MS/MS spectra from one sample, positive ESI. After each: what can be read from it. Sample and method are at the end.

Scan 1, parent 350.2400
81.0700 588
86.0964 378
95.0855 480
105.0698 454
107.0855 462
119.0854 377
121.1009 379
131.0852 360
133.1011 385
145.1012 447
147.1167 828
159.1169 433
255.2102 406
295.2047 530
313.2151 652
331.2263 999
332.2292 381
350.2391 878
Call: By mass alone: 147.1167 C11H15+, 145.1012 C11H13+, 133.1011 C10H13+, 131.0852 C10H11+, 121.1009 C9H13+, 119.0854 C9H11+, 107.0855 C8H11+, 105.0698 C8H9+, 95.0855 C7H11+, 86.0964 C5H12N+, 81.0700 C6H9+. Elutes at 2.5 min.

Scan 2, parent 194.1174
55.0547 97 C4H7+
58.0656 68 C3H8N+
69.0702 48 C5H9+
81.0700 38 C6H9+
93.0699 37 C7H9+
97.1012 151 C7H13+
98.0600 50 C5H8NO+
107.0854 39 C8H11+
107.9598 92
109.9586 95
124.1120 189 C8H14N+
133.1010 34 C10H13+
135.0439 201 C8H7O2+
138.1276 303 C9H16N+
139.1311 34
152.1070 152 C9H14NO+
166.1226 202 C10H16NO+
194.1174 999 C11H16NO2+ (precursor)
Call: Ion formula C11H16NO2+; adduct and structure open. A better scan would help confirm this. Elutes at 2.5 min.

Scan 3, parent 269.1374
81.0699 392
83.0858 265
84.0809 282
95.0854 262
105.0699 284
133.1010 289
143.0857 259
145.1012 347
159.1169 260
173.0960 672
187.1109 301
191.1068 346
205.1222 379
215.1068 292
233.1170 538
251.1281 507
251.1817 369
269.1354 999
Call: Neutral losses: H2O to 251.1281, 2 H2O to 233.1170, 3 H2O to 215.1068, CH2O2 + H2O to 205.1222. By mass alone: 159.1169 C12H15+, 145.1012 C11H13+, 143.0857 C11H11+, 133.1010 C10H13+, 105.0699 C8H9+, 95.0854 C7H11+, 84.0809 C5H10N+, 83.0858 C6H11+, 81.0699 C6H9+. Elutes at 2.5 min.

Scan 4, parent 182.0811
113.9637 75
131.9742 29
136.0757 698 C8H10NO+
137.0792 67
140.0705 16
141.9586 23
159.9694 19
164.0706 999 C9H10NO2+
165.0742 113
182.0810 18 C9H12NO3+ (precursor)
Call: C9H12NO3+; most likely C9H11NO3 as [M+H]+. No structure assigned. Elutes at 2.6 min.

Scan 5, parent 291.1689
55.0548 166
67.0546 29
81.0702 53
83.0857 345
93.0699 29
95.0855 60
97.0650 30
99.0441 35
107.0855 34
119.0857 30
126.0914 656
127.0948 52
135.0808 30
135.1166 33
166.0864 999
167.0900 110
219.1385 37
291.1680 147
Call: By mass alone: 95.0855 C7H11+, 83.0857 C6H11+, 81.0702 C6H9+, 55.0548 C4H7+. Formula candidates: C16H23N2O3+ (88% of fragment height). Elutes at 2.6 min.

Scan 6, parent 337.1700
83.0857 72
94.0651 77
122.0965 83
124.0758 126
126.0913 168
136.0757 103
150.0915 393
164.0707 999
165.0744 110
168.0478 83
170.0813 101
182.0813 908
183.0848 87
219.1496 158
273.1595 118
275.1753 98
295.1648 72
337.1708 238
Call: By mass alone: 122.0965 C8H12N+, 94.0651 C6H8N+, 83.0857 C6H11+. Elutes at 2.6 min.

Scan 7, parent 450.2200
72.0811 444 C4H10N+
81.0701 423 C6H9+
86.0964 285 C5H12N+
95.0855 329 C7H11+
99.0805 609 C6H11O+
126.0914 525 C7H12NO+
138.0913 324 C8H12NO+
157.0611 332 C6H9N2O3+
168.1020 999 C9H14NO2+
180.1021 622 C10H14NO2+
290.1007 321 C15H16NO5+
293.1853 630 C16H25N2O3+
307.1284 440 C15H19N2O5+
308.1115 790 C15H18NO6+
325.1396 332 C15H21N2O6+
326.1214 530 C15H20NO7+
433.1981 269 C22H29N2O7+
450.2211 569 C22H32N3O7+ (precursor)
Call: Best ion formula, uncertain: C22H32N3O7+. A better scan would help confirm this. Elutes at 2.6 min.

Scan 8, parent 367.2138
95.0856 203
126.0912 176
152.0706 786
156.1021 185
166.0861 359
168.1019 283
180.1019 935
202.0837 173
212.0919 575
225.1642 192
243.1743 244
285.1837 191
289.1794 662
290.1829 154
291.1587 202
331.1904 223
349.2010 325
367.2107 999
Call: Best ion formula, uncertain: C20H31O6+. A better scan would help confirm this. Elutes at 2.7 min.

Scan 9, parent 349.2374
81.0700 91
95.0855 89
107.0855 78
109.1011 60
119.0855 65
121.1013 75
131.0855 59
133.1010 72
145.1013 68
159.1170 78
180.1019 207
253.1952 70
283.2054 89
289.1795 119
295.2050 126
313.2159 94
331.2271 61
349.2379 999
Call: Neutral losses: H2O to 331.2271, 2 H2O to 313.2159, 3 H2O to 295.2050. By mass alone: 159.1170 C12H15+, 145.1013 C11H13+, 133.1010 C10H13+, 131.0855 C10H11+, 121.1013 C9H13+, 119.0855 C9H11+, 109.1011 C8H13+, 107.0855 C8H11+, 95.0855 C7H11+, 81.0700 C6H9+. Elutes at 2.7 min.

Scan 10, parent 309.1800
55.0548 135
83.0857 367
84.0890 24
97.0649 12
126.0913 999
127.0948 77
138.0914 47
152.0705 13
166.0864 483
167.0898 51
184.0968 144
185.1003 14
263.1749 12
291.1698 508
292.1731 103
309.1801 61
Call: Best ion formula, uncertain: C19H26NaO2+. This ion alone may not settle the call. Much of the strong signal is not assigned to this ion. Elutes at 2.8 min.

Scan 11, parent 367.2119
95.0856 133 C7H11+
107.0855 120 C8H11+
108.0807 196
126.0913 174
150.0911 124
166.0862 292
168.1019 641
180.1019 330
267.1741 146 C19H23O+
285.1840 212 C19H25O2+
303.1955 135 C19H27O3+
305.1853 268
313.2154 117
322.2122 119 C19H30O4+•
331.1897 197 C20H27O4+
349.2007 208 C20H29O5+
349.2379 119
367.2093 999 C20H31O6+ (precursor)
Call: Best ion formula, uncertain: C20H31O6+. Elutes at 2.9 min.

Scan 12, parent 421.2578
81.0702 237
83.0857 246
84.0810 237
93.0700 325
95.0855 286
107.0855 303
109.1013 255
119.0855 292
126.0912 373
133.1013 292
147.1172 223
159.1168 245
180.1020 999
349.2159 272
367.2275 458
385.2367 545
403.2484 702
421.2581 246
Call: Neutral losses: H2O to 403.2484, 2 H2O to 385.2367, 3 H2O to 367.2275. By mass alone: 159.1168 C12H15+, 147.1172 C11H15+, 133.1013 C10H13+, 119.0855 C9H11+, 109.1013 C8H13+, 107.0855 C8H11+, 95.0855 C7H11+, 93.0700 C7H9+, 84.0810 C5H10N+, 83.0857 C6H11+, 81.0702 C6H9+. Formula candidates: C25H33N4O2+ (100% of fragment height). Elutes at 2.9 min.

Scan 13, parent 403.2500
81.0701 421 C6H9+
93.0700 306 C7H9+
95.0855 434 C7H11+
105.0699 281 C8H9+
107.0856 352 C8H11+
119.0855 276 C9H11+
121.1010 357 C9H13+
126.0915 311
131.0854 306 C10H11+
133.1013 304 C10H13+
145.1012 378 C11H13+
157.1014 336 C12H13+
213.1635 284 C16H21+
349.2173 508 C24H29O2+
367.2267 771 C24H31O3+
385.2376 968 C24H33O4+
386.2411 313
403.2502 999 C24H35O5+ (precursor)
Call: C24H35O5+; most likely C24H34O5 as [M+H]+. No structure assigned. Likely class: Steroids and steroid derivatives. Elutes at 3.0 min.

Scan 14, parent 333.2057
95.0856 371 C7H11+
107.0855 411 C8H11+
109.1013 312 C8H13+
119.0856 308 C9H11+
121.1012 339 C9H13+
133.1012 329 C10H13+
145.1011 317 C11H13+
147.1169 364 C11H15+
149.0963 469 C10H13O+
255.1128 994
255.2108 419 C19H27+
269.1900 685 C19H25O+
287.2000 421 C19H27O2+
297.2207 393
301.1174 529
315.1949 542 C20H27O3+
315.2318 451
333.2058 999 C20H29O4+ (precursor)
Call: Ion formula C20H29O4+; adduct and structure open. Elutes at 3.0 min.

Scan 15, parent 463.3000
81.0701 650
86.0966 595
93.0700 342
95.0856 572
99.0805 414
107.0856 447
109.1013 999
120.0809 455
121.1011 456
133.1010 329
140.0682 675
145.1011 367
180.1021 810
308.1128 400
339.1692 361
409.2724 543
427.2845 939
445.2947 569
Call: By mass alone: 145.1011 C11H13+, 133.1010 C10H13+, 121.1011 C9H13+, 120.0809 C8H10N+, 109.1013 C8H13+, 107.0856 C8H11+, 95.0856 C7H11+, 93.0700 C7H9+, 86.0966 C5H12N+, 81.0701 C6H9+. Elutes at 3.1 min.

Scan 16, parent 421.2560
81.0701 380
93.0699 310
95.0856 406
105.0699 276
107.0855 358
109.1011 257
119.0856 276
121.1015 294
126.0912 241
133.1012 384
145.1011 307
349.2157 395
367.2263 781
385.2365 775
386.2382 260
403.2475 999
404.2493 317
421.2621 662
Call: Neutral losses: H2O to 403.2475, 2 H2O to 385.2365, 3 H2O to 367.2263. By mass alone: 145.1011 C11H13+, 133.1012 C10H13+, 121.1015 C9H13+, 119.0856 C9H11+, 109.1011 C8H13+, 107.0855 C8H11+, 105.0699 C8H9+, 95.0856 C7H11+, 93.0699 C7H9+, 81.0701 C6H9+. Elutes at 3.1 min.

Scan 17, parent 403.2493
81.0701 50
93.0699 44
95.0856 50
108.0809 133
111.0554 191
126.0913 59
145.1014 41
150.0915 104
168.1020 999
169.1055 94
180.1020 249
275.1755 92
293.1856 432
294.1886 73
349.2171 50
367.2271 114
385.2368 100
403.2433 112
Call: Ion formula C24H35O5+; adduct and structure open. A better scan would help confirm this. Much of the strong signal is not assigned to this ion. Elutes at 3.1 min.

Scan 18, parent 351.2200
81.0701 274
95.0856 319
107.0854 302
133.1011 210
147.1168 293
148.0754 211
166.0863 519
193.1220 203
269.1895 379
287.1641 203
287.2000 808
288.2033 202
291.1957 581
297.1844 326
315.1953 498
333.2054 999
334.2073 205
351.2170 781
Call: By mass alone: 147.1168 C11H15+, 133.1011 C10H13+, 107.0854 C8H11+, 95.0856 C7H11+, 81.0701 C6H9+. Elutes at 3.1 min.

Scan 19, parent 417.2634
81.0701 599 C6H9+
83.0857 686 C6H11+
95.0856 642 C7H11+
107.0856 458 C8H11+
109.1012 538 C8H13+
119.0855 520 C9H11+
121.1013 539 C9H13+
126.0914 859
145.1010 544 C11H13+
157.1011 402 C12H13+
159.1169 393 C12H15+
180.1020 999
295.1430 462
319.2232 484
329.2468 393 C22H33O2+
363.2311 384 C25H31O2+
381.2418 872 C25H33O3+
399.2522 504 C25H35O4+
Call: Ion formula C25H37O5+; adduct and structure open. Elutes at 3.1 min.

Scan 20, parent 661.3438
126.0914 270 C7H12NO+
166.0863 483 C9H12NO2+
180.1018 371 C10H14NO2+
194.0812 165 C10H12NO3+
209.1287 166 C11H17N2O2+
211.1442 233 C11H19N2O2+
230.1021 230 C10H16NO5+
266.1021 539 C13H16NO5+
290.1013 174 C15H16NO5+
294.0968 487 C14H16NO6+
303.1686 349 C17H23N2O3+
305.1845 248 C17H25N2O3+
339.1553 175 C16H23N2O6+
431.1817 288 C22H27N2O7+
433.1970 999 C22H29N2O7+
434.1999 210
500.2393 201 C26H34N3O7+
518.2490 236 C26H36N3O8+
Call: Best ion formula, uncertain: C33H49N4O10+. Elutes at 3.2 min.

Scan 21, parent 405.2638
81.0700 223 C6H9+
93.0699 257 C7H9+
95.0855 320 C7H11+
105.0700 208 C8H9+
107.0856 260 C8H11+
109.1011 210 C8H13+
119.0856 226 C9H11+
121.1011 304 C9H13+
133.1011 233 C10H13+
145.1011 245 C11H13+
157.1013 194 C12H13+
159.1168 289 C12H15+
333.2227 195 C24H29O+
351.2317 633 C24H31O2+
369.2426 999 C24H33O3+
370.2432 278
387.2537 641 C24H35O4+
388.2561 208
Call: C24H37O5+; most likely C24H36O5 as [M+H]+. No structure assigned. Likely class: Steroids and steroid derivatives. Elutes at 3.2 min.
Possible structures for C24H36O5 [M+H]+ (probability): 6,7-diketolithocholic acid, CC(CCC(=O)O)C1CCC2C3C(=O)C(=O)C4CC(O)CCC4(C)C3CCC12C, p=0.05; 3alpha,12alpha-Dihydroxy-6-oxo-5beta-chol-7-en-24-oic Acid, CC(CCC(=O)O)C1CCC2C3=CC(=O)C4CC(O)CCC4(C)C3CC(O)C21C, p=0.04; 2beta,3beta-Dihydroxy-6-oxo-5alpha-chol-7-en-24-oic acid, CC(CCC(=O)O)C1CCC2C3=CC(=O)C4CC(O)C(O)CC4(C)C3CCC21C, p=0.03; something else, p=0.88

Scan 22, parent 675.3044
122.0599 30
126.0912 24
150.0912 12
166.0862 20
179.0940 22
180.1018 999 C10H14NO2+
181.1052 88
204.0323 23
301.1535 11
305.1852 36
343.1656 15
345.1803 34
383.1270 636
384.1300 113
470.2646 89
471.2678 26
Call: Best ion formula, uncertain: C34H44N4NaO9+. This ion alone may not settle the call. Elutes at 3.4 min.

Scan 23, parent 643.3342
72.0810 167 C4H10N+
83.0858 133 C6H11+
126.0914 283 C7H12NO+
166.0864 207 C9H12NO2+
180.1019 520 C10H14NO2+
206.0817 177 C11H12NO3+
289.1535 143 C16H21N2O3+
290.1617 146
303.1693 999 C17H23N2O3+
304.1735 201
331.1648 185 C18H23N2O4+
347.1599 122 C18H23N2O5+
375.1550 166 C19H23N2O6+
393.1653 369 C19H25N2O7+
458.2300 115 C24H32N3O6+
482.2278 124 C26H32N3O6+
500.2389 236 C26H34N3O7+
518.2496 342 C26H36N3O8+
Call: C33H47N4O9+; most likely C33H46N4O9 as [M+H]+. No structure assigned. A better scan would help confirm this. Elutes at 3.4 min.

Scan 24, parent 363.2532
81.0700 226 C6H9+
95.0854 226 C7H11+
107.0854 234 C8H11+
121.1011 420 C9H13+
126.0218 307
147.1168 235 C11H15+
159.1167 354 C12H15+
201.0907 767
220.0971 270
253.1948 506 C19H25+
271.2051 520 C19H27O+
281.2256 307 C21H29+
299.2360 999 C21H31O+
309.2211 297 C22H29O+
327.2314 942 C22H31O2+
328.2346 249
329.1742 968
347.1854 669
Call: C22H35O4+; most likely C22H34O4 as [M+H]+. No structure assigned. Likely class: Steroids and steroid derivatives. Elutes at 3.4 min.
Possible structures for C22H34O4 [M+H]+ (probability): CC(C(=O)O)C1CCC2C3CCC4CC(O)CCC4(C)C3C(=O)CC12C, p=0.20; CC1CCC2C3CCC(C(C)C(=O)O)C3(C)CC(=O)C23CCCC(C1)O3, p=0.07; CC1C(=O)OC2CC3C4CCC5CC(O)C(O)CC5(C)C4CCC3(C)C21, p=0.06; something else, p=0.67

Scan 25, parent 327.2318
81.0701 224 C6H9+
93.0699 161 C7H9+
95.0855 251 C7H11+
107.0855 215 C8H11+
119.0855 158 C9H11+
121.1011 180 C9H13+
131.0856 155 C10H11+
133.1011 152 C10H13+
145.1011 213 C11H13+
147.1168 177 C11H15+
159.1167 252 C12H15+
173.1324 171 C13H17+
202.0836 892
253.1946 670 C19H25+
281.2258 169 C21H29+
291.1960 175
309.2226 220 C22H29O+
327.2324 999 C22H31O2+ (precursor)
Call: Ion formula C22H31O2+; adduct and structure open. Likely class: Steroids and steroid derivatives. Elutes at 3.4 min.

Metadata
Species: Rattus norvegicus
Acquired on: Q Exactive
Preparation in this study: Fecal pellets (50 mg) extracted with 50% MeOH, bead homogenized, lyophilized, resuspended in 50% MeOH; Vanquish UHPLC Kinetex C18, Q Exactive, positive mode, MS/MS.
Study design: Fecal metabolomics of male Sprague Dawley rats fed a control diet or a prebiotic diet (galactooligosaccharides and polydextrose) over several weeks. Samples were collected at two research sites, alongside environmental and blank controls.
Sample: material: feces
Study: ONR RatStudy
Keywords: Sleep Deprivation
